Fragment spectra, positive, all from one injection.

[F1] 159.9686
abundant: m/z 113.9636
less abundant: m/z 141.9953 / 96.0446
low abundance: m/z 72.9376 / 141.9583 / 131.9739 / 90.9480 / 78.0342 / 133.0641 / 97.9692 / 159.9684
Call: Likely inorganic or metal-containing ion. Estimated probability 0.80. tR 2.8 min.

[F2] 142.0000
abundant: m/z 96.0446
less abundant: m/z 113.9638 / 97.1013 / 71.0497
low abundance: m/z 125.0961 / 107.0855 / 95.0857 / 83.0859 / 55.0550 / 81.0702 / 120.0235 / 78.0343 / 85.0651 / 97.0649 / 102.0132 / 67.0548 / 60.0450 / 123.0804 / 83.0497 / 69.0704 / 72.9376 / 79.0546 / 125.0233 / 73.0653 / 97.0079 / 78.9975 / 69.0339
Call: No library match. No confident formula. tR 2.8 min.

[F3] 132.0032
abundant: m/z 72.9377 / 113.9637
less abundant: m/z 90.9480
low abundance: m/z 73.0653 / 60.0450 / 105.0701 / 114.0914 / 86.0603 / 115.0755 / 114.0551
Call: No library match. No confident formula. tR 2.8 min.

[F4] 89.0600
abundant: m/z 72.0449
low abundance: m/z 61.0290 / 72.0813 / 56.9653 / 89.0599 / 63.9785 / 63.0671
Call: Composition C4H9O2+; not identified further. This scan alone may not settle the call. Some main peaks are unassigned, so the spectrum may be mixed. tR 2.9 min.

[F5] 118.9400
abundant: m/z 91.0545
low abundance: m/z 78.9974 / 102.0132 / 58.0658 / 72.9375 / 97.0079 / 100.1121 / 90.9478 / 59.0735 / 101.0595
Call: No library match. No confident formula. tR 2.9 min.

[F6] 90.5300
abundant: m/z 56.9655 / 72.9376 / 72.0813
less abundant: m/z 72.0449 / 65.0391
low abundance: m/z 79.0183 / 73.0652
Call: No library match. No confident formula. tR 2.9 min.

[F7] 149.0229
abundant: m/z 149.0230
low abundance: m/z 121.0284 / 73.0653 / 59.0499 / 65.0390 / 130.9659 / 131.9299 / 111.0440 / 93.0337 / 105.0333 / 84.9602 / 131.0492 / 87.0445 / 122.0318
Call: Composition C8H5O3+; not identified further. tR 2.9 min.

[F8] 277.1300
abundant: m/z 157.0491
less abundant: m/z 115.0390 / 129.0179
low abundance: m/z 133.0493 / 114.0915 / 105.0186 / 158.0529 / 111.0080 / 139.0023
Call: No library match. No confident formula. Fragments with one fitting formula: 115.0390 C5H7O3+, 114.0915 C6H12NO+, 105.0186 C3H5O4+. tR 2.9 min.

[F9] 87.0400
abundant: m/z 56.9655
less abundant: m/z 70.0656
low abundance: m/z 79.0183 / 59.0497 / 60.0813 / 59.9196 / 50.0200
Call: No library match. No confident formula. tR 2.9 min.

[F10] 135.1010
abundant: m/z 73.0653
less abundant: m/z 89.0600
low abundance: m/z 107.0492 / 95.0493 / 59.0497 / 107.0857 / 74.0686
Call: [M+H]+ of C6H14O3, probably 2-(2-Ethoxyethoxy)ethanol, CCOCCOCCO. Estimated probability 0.80. tR 2.9 min.
Possible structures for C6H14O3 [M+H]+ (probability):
  2-(2-Ethoxyethoxy)ethanol, CCOCCOCCO (80%)
  other (20%)
Assigned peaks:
  m/z 89.0600 C4H9O2+ loss of C2H6O
  m/z 73.0653 C4H9O+ loss of C2H6O2
  m/z 59.0497 C3H7O+ loss of C3H8O2

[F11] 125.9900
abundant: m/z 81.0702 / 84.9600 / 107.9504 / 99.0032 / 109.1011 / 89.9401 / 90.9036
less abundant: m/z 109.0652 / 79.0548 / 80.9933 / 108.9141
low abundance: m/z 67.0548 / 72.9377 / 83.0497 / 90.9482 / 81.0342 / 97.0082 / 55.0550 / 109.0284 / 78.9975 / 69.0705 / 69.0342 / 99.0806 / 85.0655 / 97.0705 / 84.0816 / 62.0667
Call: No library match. No confident formula. tR 2.9 min.

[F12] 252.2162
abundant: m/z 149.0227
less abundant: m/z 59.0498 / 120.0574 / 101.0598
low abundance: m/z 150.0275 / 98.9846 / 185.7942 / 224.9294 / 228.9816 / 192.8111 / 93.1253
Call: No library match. No confident formula. tR 2.9 min.

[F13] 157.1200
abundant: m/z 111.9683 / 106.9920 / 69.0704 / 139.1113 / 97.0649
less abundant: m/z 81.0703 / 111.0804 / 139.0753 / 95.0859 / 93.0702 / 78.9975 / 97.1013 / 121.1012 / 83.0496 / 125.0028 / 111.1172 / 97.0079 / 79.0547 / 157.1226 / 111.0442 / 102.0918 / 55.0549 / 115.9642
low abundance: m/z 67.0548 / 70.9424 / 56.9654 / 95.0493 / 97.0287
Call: Composition C9H17O2+; not identified further. Estimated probability 0.92. tR 2.9 min.
Assigned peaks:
  m/z 157.1226 C9H17O2+ (precursor)
  m/z 139.1113 C9H15O+ loss of H2O
  m/z 121.1012 C9H13+ loss of 2 H2O
  m/z 111.1172 C8H15+ loss of CH2O2
  m/z 111.0804 C7H11O+ loss of C2H6O
  m/z 97.1013 C7H13+ loss of C2H4O2
  m/z 97.0649 C6H9O+ loss of C3H8O
  m/z 95.0859 C7H11+ loss of C2H6O2
  m/z 95.0493 C6H7O+ loss of C3H10O
  m/z 93.0702 C7H9+ loss of C2H8O2
  m/z 83.0496 C5H7O+ loss of C4H10O
  m/z 81.0703 C6H9+ loss of C3H8O2
  m/z 79.0547 C6H7+ loss of C3H10O2
  m/z 69.0704 C5H9+ loss of C4H8O2
  m/z 67.0548 C5H7+ loss of C4H10O2
  m/z 55.0549 C4H7+

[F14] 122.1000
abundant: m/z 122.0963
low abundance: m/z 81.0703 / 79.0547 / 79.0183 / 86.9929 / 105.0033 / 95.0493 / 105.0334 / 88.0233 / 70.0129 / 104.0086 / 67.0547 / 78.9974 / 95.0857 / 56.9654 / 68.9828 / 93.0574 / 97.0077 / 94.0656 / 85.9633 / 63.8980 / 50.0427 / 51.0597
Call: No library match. No confident formula. tR 2.9 min.

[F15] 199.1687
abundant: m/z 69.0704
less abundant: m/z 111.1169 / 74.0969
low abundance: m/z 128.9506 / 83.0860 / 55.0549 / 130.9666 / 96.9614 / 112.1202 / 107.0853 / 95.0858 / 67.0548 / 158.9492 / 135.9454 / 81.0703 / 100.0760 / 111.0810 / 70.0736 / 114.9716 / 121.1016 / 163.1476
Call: Ion C12H23O2+, likely [M+H]+ of C12H22O2; structure open. Estimated probability 0.90. tR 2.9 min.
Assigned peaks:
  m/z 111.1169 C8H15+ loss of C4H8O2
  m/z 107.0853 C8H11+ loss of C4H12O2
  m/z 83.0860 C6H11+
  m/z 69.0704 C5H9+
  m/z 55.0549 C4H7+

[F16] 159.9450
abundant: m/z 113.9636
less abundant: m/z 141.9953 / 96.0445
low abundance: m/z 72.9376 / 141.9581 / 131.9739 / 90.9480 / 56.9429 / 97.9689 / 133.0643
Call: Likely inorganic or metal-containing ion. Estimated probability 0.80. tR 2.9 min.

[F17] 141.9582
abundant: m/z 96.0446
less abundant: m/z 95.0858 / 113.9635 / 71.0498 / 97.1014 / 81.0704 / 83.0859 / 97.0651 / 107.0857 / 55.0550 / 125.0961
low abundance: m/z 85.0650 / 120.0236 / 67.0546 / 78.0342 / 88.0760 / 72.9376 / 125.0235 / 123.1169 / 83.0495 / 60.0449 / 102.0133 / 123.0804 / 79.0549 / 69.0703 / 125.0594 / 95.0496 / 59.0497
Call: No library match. No confident formula. Mass differences fit CO to 113.9635. tR 2.9 min.

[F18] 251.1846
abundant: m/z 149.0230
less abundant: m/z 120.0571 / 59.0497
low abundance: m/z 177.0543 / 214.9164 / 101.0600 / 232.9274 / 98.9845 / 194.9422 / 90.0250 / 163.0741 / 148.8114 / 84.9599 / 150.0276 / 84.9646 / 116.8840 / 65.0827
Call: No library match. No confident formula. Fragments with one fitting formula: 59.0497 C3H7O+. tR 2.9 min.

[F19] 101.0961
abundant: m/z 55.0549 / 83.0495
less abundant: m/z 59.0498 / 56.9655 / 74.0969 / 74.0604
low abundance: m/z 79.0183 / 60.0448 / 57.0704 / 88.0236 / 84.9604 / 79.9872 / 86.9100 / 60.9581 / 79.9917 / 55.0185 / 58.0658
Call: Composition C6H13O+; not identified further. This scan alone may not settle the call. tR 3.0 min.

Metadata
Listed for the study as a whole: Bacteria, Fungi
Mass spectrometer: Q Exactive Plus
This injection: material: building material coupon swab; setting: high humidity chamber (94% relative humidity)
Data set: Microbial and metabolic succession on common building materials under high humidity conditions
Keywords: metabolomics, built environment
Repository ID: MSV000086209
